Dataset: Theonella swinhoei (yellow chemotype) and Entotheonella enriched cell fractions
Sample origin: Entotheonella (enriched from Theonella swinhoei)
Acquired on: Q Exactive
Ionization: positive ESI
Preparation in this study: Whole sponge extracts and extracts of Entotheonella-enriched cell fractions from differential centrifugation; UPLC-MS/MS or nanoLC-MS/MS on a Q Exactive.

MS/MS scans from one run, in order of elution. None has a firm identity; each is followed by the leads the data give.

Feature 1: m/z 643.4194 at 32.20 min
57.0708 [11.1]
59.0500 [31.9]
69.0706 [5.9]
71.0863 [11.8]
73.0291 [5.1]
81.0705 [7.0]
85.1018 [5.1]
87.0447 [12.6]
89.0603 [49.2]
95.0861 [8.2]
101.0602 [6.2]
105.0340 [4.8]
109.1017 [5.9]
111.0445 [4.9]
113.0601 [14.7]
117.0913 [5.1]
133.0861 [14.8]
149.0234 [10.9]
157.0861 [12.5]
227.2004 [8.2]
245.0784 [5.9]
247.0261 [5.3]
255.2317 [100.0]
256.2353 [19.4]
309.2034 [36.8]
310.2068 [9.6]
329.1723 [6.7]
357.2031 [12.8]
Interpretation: Fragments with one fitting formula: 113.0601 C6H9O2+, 89.0603 C4H9O2+, 87.0447 C4H7O2+, 71.0863 C5H11+, 59.0500 C3H7O+.

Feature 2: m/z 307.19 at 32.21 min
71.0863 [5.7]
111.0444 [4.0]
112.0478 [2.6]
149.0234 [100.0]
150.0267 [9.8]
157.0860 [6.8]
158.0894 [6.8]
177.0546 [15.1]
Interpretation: Fragments with one fitting formula: 71.0863 C5H11+.

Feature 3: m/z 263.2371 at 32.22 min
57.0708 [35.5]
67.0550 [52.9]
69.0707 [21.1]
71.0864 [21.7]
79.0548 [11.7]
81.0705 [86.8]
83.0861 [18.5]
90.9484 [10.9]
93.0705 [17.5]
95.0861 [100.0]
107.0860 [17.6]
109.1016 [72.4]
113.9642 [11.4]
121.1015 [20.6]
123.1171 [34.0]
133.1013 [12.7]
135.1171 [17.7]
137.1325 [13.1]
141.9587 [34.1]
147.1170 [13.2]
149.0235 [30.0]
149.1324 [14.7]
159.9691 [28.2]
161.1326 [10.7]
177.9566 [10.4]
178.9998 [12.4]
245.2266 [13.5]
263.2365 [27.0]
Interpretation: Fragments with one fitting formula: 123.1171 C9H15+, 109.1016 C8H13+, 95.0861 C7H11+, 81.0705 C6H9+, 67.0550 C5H7+.

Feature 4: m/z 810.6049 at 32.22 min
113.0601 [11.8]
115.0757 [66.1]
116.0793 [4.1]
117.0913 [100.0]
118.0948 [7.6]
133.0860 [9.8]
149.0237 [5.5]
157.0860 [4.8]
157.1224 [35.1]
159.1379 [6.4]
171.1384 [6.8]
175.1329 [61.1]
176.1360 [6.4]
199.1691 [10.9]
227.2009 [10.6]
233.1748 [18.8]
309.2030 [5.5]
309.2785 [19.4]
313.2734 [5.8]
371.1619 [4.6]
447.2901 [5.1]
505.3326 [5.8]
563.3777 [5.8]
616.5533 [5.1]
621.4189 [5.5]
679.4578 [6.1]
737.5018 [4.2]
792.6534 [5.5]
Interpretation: Fragments with one fitting formula: 171.1384 C10H19O2+, 117.0913 C6H13O2+, 115.0757 C6H11O2+, 113.0601 C6H9O2+.

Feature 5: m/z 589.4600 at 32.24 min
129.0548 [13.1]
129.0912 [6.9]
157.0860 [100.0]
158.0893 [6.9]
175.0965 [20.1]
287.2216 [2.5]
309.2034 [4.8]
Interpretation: Fragments with one fitting formula: 129.0912 C7H13O2+, 129.0548 C6H9O3+.

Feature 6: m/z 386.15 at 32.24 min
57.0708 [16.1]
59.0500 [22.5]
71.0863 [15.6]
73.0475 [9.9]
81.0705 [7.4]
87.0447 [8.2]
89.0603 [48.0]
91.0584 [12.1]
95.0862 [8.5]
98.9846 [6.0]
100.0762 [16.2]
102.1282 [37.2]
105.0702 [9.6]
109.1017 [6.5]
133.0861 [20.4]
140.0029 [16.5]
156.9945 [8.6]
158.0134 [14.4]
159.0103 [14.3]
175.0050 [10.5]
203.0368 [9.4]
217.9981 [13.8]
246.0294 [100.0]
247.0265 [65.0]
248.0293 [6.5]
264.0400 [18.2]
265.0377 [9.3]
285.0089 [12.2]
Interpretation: Fragments with one fitting formula: 102.1282 C6H16N+, 100.0762 C5H10NO+, 89.0603 C4H9O2+, 71.0863 C5H11+, 59.0500 C3H7O+.

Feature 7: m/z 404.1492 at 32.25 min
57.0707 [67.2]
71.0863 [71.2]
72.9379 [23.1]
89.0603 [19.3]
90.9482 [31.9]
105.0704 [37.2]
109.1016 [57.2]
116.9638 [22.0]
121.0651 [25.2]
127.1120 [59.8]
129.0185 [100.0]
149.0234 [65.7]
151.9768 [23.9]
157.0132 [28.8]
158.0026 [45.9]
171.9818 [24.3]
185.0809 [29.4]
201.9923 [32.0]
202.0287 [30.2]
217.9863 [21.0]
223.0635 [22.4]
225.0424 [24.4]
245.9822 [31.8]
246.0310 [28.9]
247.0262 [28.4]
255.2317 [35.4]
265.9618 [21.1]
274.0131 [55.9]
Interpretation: Fragments with one fitting formula: 127.1120 C8H15O+, 121.0651 C8H9O+, 109.1016 C8H13+, 105.0704 C8H9+, 71.0863 C5H11+.

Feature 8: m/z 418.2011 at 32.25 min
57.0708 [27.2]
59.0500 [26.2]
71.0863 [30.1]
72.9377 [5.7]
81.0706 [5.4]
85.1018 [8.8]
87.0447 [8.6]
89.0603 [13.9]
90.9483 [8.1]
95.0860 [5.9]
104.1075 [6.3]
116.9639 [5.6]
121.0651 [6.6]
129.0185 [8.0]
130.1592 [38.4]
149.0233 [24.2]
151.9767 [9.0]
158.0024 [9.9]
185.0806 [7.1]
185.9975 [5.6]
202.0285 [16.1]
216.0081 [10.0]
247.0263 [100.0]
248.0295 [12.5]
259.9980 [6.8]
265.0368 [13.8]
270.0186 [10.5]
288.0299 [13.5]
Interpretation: Fragments with one fitting formula: 130.1592 C8H20N+, 89.0603 C4H9O2+, 85.1018 C6H13+, 71.0863 C5H11+, 59.0500 C3H7O+.

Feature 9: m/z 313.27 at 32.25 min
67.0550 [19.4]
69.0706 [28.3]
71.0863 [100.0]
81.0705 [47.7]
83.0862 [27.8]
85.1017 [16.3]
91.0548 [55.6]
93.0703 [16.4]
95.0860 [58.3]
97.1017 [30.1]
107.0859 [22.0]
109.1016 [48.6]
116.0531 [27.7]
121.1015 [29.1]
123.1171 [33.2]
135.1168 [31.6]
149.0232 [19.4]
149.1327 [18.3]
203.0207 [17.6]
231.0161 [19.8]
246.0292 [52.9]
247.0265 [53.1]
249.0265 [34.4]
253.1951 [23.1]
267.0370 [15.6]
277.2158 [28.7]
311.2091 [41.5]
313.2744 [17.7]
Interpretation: Fragments with one fitting formula: 109.1016 C8H13+, 95.0860 C7H11+, 91.0548 C7H7+, 81.0705 C6H9+, 71.0863 C5H11+.

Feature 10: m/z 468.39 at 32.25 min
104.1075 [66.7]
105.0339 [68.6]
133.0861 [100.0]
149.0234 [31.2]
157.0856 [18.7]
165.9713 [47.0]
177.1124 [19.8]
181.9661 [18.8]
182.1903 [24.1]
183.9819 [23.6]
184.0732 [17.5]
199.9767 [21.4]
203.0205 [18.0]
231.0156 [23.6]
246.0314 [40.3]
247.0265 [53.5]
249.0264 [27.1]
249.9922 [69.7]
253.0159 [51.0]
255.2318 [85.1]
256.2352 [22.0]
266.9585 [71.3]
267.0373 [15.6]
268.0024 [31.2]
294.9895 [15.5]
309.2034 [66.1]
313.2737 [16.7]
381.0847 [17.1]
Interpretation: Fragments with one fitting formula: 104.1075 C5H14NO+.

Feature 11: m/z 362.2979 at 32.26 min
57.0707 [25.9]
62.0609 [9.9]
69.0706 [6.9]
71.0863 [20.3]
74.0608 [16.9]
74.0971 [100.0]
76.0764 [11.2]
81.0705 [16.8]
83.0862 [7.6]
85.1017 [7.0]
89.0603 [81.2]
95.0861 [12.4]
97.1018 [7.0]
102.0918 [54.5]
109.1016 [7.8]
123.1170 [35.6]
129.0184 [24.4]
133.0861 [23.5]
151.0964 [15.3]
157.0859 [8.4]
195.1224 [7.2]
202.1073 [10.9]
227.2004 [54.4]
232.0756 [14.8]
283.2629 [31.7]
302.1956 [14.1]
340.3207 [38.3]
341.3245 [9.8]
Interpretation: Fragments with one fitting formula: 123.1170 C9H15+, 102.0918 C5H12NO+, 89.0603 C4H9O2+, 74.0971 C4H12N+, 71.0863 C5H11+.

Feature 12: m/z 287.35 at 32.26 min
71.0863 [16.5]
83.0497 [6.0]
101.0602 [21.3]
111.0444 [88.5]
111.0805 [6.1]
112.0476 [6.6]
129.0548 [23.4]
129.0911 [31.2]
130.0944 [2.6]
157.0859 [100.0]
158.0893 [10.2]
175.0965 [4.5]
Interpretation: Fragments with one fitting formula: 83.0497 C5H7O+, 71.0863 C5H11+.

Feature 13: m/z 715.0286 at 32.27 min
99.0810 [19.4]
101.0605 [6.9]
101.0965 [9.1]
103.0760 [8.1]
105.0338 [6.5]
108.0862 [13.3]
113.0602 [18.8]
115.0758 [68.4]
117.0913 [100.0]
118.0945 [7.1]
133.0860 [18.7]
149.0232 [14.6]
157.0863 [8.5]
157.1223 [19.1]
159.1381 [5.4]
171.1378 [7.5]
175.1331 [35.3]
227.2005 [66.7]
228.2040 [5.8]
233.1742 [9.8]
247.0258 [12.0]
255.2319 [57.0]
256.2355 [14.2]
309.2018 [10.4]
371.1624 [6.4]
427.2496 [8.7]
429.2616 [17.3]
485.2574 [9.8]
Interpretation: Fragments with one fitting formula: 117.0913 C6H13O2+, 115.0758 C6H11O2+, 113.0602 C6H9O2+, 101.0965 C6H13O+, 99.0810 C6H11O+.

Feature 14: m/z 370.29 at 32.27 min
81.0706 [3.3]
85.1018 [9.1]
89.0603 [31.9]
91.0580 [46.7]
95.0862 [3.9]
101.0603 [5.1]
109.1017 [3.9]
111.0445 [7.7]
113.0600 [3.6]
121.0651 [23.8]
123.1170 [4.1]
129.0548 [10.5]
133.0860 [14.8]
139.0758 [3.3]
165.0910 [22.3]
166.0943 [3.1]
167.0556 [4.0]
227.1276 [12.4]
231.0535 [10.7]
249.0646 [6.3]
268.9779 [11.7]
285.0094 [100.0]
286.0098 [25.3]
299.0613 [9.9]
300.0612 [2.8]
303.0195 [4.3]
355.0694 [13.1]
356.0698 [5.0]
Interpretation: Fragments with one fitting formula: 129.0548 C6H9O3+, 121.0651 C8H9O+, 111.0445 C6H7O2+, 89.0603 C4H9O2+, 85.1018 C6H13+.

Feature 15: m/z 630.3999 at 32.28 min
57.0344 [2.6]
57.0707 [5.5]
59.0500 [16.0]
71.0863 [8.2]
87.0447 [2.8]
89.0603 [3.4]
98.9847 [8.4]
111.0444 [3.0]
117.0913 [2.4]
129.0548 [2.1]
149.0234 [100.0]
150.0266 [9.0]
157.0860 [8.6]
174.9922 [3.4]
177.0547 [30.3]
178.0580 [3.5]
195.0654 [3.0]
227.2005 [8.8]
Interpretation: Fragments with one fitting formula: 71.0863 C5H11+, 59.0500 C3H7O+.
